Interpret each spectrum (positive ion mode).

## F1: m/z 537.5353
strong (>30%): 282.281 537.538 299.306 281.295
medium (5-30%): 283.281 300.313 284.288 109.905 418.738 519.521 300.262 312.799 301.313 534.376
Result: Composition C34H69N2O2+; not identified further. A better scan would help confirm this. Observed at 6.0 min.

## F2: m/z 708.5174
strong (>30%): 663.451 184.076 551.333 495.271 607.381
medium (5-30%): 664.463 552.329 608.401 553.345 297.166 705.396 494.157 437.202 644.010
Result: Tentative composition C37H75NO9P+. A better scan would help confirm this. (p = 0.73). Observed at 6.3 min.
Fragment ions: m/z 184.076 C12H10NO+ | m/z 495.271 C23H44O9P+ | m/z 551.333 C27H52O9P+ | m/z 552.329 C26H51NO9P+ | m/z 553.345 C27H54O9P+ | m/z 663.451 C35H68O9P+ (loss of C2H7N)

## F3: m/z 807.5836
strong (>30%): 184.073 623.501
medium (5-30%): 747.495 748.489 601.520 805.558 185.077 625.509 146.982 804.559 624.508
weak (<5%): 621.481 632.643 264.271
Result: Tentatively the lipid PC 34:2;O2 (C42H80NO10P, [M+NH4]+). (p = 0.53). Observed at 6.5 min.
Fragment ions: m/z 184.073 C5H15NO4P+ | m/z 601.520 C39H69O4+ | m/z 621.481 C34H70O7P+

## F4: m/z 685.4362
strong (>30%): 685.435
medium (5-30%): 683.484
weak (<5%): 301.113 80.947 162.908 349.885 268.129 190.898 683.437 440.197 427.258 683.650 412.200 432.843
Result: Composition C42H63NaO4P+; not identified further. Another ion of the same compound would help confirm this. Observed at 6.2 min.

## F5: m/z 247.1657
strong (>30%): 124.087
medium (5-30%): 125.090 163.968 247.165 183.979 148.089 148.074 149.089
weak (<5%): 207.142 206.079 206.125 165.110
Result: Tentative composition C12H19N6+. A better scan would help confirm this. (p = 0.83). Observed at 6.0 min.
Fragment ions: m/z 124.087 C6H10N3+ | m/z 247.165 precursor

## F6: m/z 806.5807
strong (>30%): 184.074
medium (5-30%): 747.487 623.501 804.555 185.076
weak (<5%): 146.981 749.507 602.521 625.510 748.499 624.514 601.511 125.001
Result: Tentative composition C45H86KNO6P+. Another ion of the same compound would help confirm this. (p = 0.65). Observed at 6.0 min.

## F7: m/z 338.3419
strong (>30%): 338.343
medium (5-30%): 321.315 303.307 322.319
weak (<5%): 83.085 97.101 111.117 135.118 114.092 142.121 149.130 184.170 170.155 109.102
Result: Likely the lipid FA 22:1 amide (C22H43NO, [M+H]+). (p = 0.77). Observed at 6.0 min.
Fragment ions: m/z 83.085 C6H11+ | m/z 97.101 C7H13+ | m/z 109.102 C8H13+ | m/z 111.117 C8H15+ | m/z 114.092 C6H12NO+ | m/z 135.118 C10H15+ | m/z 142.121 C8H16NO+ | m/z 149.130 C11H17+ | m/z 184.170 C11H22NO+ | m/z 321.315 C22H41O+ (loss of NH3) | m/z 338.343 precursor

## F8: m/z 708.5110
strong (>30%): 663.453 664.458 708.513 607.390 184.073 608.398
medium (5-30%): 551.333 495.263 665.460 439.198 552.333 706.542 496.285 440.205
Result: Tentative composition C37H75NO9P+. Class: Glycerophospholipids. A better scan would help confirm this. (p = 0.69). Observed at 6.4 min.
Fragment ions: m/z 184.073 C5H15NO4P+ | m/z 440.205 C18H35NO9P+ | m/z 551.333 C27H52O9P+ | m/z 552.333 C26H51NO9P+ | m/z 607.390 C31H60O9P+ | m/z 663.453 C35H68O9P+ (loss of C2H7N) | m/z 664.458 C34H67NO9P+ (loss of C3H8) | m/z 708.513 precursor

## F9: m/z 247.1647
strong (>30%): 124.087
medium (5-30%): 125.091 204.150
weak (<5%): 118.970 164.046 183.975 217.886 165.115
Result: Tentative composition C12H19N6+. A better scan would help confirm this. (p = 0.89). Observed at 6.1 min.
Fragment ions: m/z 124.087 C6H10N3+

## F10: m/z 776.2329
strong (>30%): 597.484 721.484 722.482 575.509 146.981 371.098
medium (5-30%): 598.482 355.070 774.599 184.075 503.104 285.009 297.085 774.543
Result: Reads as siloxane background ion. A better scan would help confirm this. (p = 0.93). Observed at 6.4 min.

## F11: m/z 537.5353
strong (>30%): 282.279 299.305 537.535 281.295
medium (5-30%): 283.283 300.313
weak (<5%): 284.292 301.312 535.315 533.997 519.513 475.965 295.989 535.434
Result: Tentatively N-[2-(hexadecanoylamino)ethyl]hexadecanamide, CCCCCCCCCCCCCCCC(=O)NCCNC(=O)CCCCCCCCCCCCCCC or a related isomer (C34H68N2O2, [M+H]+). (p = 0.66). Observed at 6.0 min.
Fragment ions: m/z 281.295 C18H37N2+ | m/z 282.279 C18H36NO+ | m/z 284.292 C18H38NO+ | m/z 299.305 C18H39N2O+ | m/z 537.535 precursor
Possible structures for C34H68N2O2 [M+H]+ (probability): 66% N-[2-(hexadecanoylamino)ethyl]hexadecanamide, CCCCCCCCCCCCCCCC(=O)NCCNC(=O)CCCCCCCCCCCCCCC | 34% not listed

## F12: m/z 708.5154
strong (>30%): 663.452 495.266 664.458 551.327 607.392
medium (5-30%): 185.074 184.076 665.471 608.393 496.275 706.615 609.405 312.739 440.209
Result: Tentative composition C37H75NO9P+. A better scan would help confirm this. (p = 0.72). Observed at 6.3 min.
Fragment ions: m/z 184.076 C12H10NO+ | m/z 495.266 C23H44O9P+ | m/z 551.327 C27H52O9P+ | m/z 607.392 C31H60O9P+ | m/z 608.393 C30H59NO9P+ | m/z 609.405 C31H62O9P+ (loss of C6H13N) | m/z 663.452 C35H68O9P+ (loss of C2H7N) | m/z 665.471 C35H70O9P+ (loss of C2H5N)

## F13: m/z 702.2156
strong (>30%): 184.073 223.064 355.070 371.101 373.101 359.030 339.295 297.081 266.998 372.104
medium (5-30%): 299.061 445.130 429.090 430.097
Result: Reads as siloxane background ion. (p = 0.95). Observed at 6.0 min.

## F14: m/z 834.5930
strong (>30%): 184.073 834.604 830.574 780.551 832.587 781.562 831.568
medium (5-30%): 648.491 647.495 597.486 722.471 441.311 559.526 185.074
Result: Tentative composition C48H85NO8P+. A better scan would help confirm this. (p = 0.69). Observed at 6.3 min.
Fragment ions: m/z 647.495 C36H72O7P+ | m/z 648.491 C35H71NO7P+ | m/z 722.471 C40H69NO8P+ | m/z 780.551 C44H79NO8P+ (loss of C4H6) | m/z 834.604 precursor

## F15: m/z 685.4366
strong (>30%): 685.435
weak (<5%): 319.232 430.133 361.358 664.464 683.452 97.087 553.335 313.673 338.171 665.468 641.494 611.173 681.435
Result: Composition C42H63NaO4P+; not identified further. Another ion of the same compound would help confirm this. Observed at 6.3 min.

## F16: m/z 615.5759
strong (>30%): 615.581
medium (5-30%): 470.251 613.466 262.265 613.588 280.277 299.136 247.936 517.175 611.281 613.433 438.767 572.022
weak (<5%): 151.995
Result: Tentative composition C38H76N2NaO2+. Another ion of the same compound would help confirm this. Observed at 6.1 min.

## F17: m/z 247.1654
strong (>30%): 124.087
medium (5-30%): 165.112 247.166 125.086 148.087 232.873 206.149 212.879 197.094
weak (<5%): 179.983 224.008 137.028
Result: Tentative composition C12H19N6+. A better scan would help confirm this. (p = 0.88). Observed at 6.0 min.
Fragment ions: m/z 124.087 C6H10N3+ | m/z 148.087 C8H10N3+ (loss of C4H9N3) | m/z 165.112 C8H13N4+ (loss of C4H6N2) | m/z 247.166 precursor

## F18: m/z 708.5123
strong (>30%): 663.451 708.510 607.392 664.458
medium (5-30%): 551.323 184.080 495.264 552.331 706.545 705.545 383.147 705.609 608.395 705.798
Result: Tentative composition C37H75NO9P+. A better scan would help confirm this. (p = 0.63). Observed at 6.3 min.
Fragment ions: m/z 184.080 C5H14NO6+ | m/z 552.331 C26H51NO9P+ | m/z 607.392 C31H60O9P+ | m/z 663.451 C35H68O9P+ (loss of C2H7N) | m/z 664.458 C34H67NO9P+ (loss of C3H8) | m/z 708.510 precursor

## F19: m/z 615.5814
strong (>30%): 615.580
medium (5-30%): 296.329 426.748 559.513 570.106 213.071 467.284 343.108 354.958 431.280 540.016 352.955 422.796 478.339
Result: Tentative composition C38H76N2NaO2+. Another ion of the same compound would help confirm this. Observed at 6.1 min.

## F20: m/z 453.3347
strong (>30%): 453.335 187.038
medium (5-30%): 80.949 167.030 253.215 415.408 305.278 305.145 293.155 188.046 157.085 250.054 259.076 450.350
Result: Tentative composition C30H45O3+. A better scan would help confirm this. Observed at 6.5 min.

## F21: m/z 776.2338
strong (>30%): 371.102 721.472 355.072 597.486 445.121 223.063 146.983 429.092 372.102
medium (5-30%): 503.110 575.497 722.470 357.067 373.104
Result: Reads as siloxane background ion. A better scan would help confirm this. (p = 0.93). Observed at 6.4 min.

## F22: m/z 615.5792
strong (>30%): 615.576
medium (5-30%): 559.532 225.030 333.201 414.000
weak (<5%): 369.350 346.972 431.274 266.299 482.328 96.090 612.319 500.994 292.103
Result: Tentative composition C38H76N2NaO2+. Another ion of the same compound would help confirm this. Observed at 6.1 min.

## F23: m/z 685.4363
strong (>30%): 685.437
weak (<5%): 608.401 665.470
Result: [M+Na]+ of C42H63O4P, probably Tris(2,4-di-tert-butylphenyl)phosphate, CC(C)(C)c1ccc(OP(=O)(Oc2ccc(C(C)(C)C)cc2C(C)(C)C)Oc2ccc(C(C)(C)C)cc2C(C)(C)C)c(C(C)(C)C)c1. Another ion of the same compound would help confirm this. (p = 0.72). Observed at 6.3 min.

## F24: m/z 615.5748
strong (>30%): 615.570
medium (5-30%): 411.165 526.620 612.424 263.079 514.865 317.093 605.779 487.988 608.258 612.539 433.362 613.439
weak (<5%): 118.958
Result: Tentative composition C38H76N2NaO2+. Another ion of the same compound would help confirm this. Observed at 6.3 min.

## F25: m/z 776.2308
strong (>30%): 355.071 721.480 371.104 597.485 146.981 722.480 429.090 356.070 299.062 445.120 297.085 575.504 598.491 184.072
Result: Reads as siloxane background ion. A better scan would help confirm this. (p = 0.93). Observed at 6.4 min.

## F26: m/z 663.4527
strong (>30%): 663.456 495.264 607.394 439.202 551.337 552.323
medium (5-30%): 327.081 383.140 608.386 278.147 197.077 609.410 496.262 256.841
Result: Composition C42H64O4P+; not identified further. Observed at 6.3 min.

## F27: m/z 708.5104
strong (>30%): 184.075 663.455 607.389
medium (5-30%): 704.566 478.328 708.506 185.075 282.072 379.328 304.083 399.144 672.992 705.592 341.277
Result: Tentative composition C37H75NO9P+. A better scan would help confirm this. (p = 0.69). Observed at 6.2 min.
Fragment ions: m/z 184.075 C12H10NO+ | m/z 282.072 C9H17NO7P+ | m/z 379.328 C21H48O3P+ | m/z 478.328 C24H49NO6P+ | m/z 607.389 C31H60O9P+ | m/z 663.455 C35H68O9P+ (loss of C2H7N)

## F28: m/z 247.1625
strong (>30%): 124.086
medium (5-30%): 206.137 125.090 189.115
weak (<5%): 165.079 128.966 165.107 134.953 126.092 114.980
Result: The ion at 124.086 would be the monomer if this is a proton-bound dimer. Tentative formulas, best first: C11H23N2O4+ (58% of fragment height). Observed at 6.2 min.

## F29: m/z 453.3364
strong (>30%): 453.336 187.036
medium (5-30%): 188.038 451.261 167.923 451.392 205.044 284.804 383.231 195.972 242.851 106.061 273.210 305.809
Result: Tentative composition C30H45O3+. A better scan would help confirm this. Observed at 6.6 min.

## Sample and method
Source: Homo sapiens
Instrument: maXis
Study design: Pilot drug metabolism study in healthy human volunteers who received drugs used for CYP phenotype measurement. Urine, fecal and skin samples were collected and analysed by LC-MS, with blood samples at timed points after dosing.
Study: DrugMetabolism
